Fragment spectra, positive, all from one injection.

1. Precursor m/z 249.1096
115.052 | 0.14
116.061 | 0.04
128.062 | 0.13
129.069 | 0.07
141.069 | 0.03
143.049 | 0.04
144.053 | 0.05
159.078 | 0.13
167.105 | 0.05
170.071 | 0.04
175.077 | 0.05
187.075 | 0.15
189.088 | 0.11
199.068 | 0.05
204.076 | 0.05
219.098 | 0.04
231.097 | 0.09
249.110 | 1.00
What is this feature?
Mass differences fit H2O to 231.097, CH2O to 219.098, C2H4O2 to 189.088. Tentative composition C14H17O4+. This scan alone may not settle the call. Eluted at 2.7 min.

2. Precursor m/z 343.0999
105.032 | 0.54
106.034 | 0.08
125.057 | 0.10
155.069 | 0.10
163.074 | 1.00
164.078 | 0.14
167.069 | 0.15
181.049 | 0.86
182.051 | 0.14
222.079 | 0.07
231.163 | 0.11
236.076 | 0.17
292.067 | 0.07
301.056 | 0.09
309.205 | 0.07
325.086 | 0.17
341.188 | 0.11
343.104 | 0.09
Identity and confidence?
Mass differences fit H2O to 325.086, C6H10O5 to 181.049, C6H8O6 to 167.069. C15H19O9+; most likely C15H20O10 as [M+H-H2O]+. No structure assigned. This scan alone may not settle the call. Eluted at 2.7 min.
Ranked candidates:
- COc1cc(C(=O)OCC2OC(O)C(O)C(O)C2O)cc(OC)c1O as [M+H-H2O]+, p=0.38
- COc1cc2cc(OC)c1OC1OC(COC2=O)C(O)C(O)C1O as [M+H]+, p=0.04
- COc1cc(C(=O)OC2C(O)OC(CO)C(O)C2O)cc(OC)c1O as [M+H-H2O]+, p=0.03
- other, p=0.55

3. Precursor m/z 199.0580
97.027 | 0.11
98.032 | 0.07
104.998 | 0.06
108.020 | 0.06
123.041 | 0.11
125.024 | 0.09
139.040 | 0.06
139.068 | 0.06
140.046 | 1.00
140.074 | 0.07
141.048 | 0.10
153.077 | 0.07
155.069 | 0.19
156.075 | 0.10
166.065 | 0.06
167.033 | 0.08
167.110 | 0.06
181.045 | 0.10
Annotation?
Mass differences fit CO2 to 155.069. Assigned ions: 155.069 C8H11O3+, 97.027 C5H5O2+. Tentatively Syringic acid, COc1cc(C(=O)O)cc(OC)c1O (C9H10O5, [M+H]+). Eluted at 2.8 min.
Ranked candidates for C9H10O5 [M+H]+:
- Syringic acid, COc1cc(C(=O)O)cc(OC)c1O, p=0.58
- other, p=0.42

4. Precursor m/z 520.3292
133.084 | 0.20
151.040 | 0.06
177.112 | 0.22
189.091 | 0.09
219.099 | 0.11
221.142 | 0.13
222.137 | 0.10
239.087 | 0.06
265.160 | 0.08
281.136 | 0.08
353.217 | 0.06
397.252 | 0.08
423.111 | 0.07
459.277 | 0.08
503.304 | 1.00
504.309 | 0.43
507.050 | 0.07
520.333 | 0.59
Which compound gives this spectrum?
Mass differences fit NH3 to 503.304. Tentative composition C22H50NO12+. Another ion of the same compound would help confirm this. Eluted at 2.7 min.

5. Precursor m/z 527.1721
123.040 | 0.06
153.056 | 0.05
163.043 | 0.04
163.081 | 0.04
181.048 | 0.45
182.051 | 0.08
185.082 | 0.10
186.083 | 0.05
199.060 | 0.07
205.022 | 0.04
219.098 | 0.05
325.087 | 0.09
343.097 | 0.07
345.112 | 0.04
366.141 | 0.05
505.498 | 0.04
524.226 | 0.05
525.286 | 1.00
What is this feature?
Tentative composition C24H31O13+. This scan alone may not settle the call. Much of the strong signal is not assigned to this ion. Eluted at 2.7 min.

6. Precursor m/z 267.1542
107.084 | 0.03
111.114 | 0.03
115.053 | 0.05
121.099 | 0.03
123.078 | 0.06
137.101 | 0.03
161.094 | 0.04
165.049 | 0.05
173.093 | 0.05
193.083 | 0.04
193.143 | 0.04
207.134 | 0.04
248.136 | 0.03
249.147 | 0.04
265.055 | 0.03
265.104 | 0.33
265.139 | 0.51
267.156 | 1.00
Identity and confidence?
Tentative composition C13H24NaO4+. This scan alone may not settle the call. Eluted at 2.8 min.

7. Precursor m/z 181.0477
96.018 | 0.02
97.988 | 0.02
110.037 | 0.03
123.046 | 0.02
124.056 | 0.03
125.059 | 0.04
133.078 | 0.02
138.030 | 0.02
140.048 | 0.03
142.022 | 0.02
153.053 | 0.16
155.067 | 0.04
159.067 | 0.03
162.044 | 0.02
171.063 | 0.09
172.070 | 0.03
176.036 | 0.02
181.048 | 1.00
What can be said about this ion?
Mass differences fit CO to 153.053. Ion formula C9H9O4+; adduct and structure open. This scan alone may not settle the call. Eluted at 2.8 min.

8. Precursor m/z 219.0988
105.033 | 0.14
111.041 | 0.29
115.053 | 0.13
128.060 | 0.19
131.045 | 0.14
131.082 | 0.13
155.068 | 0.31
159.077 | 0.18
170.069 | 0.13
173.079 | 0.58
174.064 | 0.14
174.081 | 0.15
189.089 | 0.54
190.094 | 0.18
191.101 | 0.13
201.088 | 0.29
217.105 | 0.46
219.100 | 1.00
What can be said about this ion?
Mass differences fit H2O to 201.088, CH2O to 189.089, C2H4O2 to 159.077. Tentative composition C13H15O3+. This scan alone may not settle the call. Eluted at 2.7 min.

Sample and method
Organism: Homo sapiens
Instrument: maXis
Sample: material: skin swab
Dataset: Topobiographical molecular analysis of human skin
